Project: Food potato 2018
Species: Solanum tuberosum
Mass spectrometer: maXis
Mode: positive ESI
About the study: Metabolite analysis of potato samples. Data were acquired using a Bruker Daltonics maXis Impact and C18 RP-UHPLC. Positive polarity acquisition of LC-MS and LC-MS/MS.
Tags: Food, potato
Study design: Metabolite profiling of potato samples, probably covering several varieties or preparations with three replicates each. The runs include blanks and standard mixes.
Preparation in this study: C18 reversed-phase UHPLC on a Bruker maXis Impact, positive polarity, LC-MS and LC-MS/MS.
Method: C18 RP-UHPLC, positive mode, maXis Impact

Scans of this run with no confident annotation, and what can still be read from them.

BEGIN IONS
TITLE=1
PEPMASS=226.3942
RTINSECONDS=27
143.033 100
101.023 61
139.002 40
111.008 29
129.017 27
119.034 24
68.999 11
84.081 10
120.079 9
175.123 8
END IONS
Formula: undetermined. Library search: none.

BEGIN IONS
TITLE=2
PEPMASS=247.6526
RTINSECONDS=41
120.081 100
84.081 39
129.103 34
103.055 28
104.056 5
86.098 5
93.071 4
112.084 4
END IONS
Formula: undetermined. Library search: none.

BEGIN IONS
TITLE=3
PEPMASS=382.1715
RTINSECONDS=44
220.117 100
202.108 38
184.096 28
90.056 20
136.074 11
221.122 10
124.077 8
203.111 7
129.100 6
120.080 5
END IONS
[M+H]+ of C15H27NO10; a weak lead is CC(C)(COC1OC(CO)C(O)C(O)C1O)C(O)C(=O)NCCC(=O)O or something close to it.
Annotated peaks: 90.056 C3H8NO2+ | 184.096 C9H14NO3+ | 202.108 C9H16NO4+ | 220.117 C9H18NO5+
Ranked candidates for C15H27NO10 [M+H]+: CC(C)(COC1OC(CO)C(O)C(O)C1O)C(O)C(=O)NCCC(=O)O: 22% | not listed: 78%
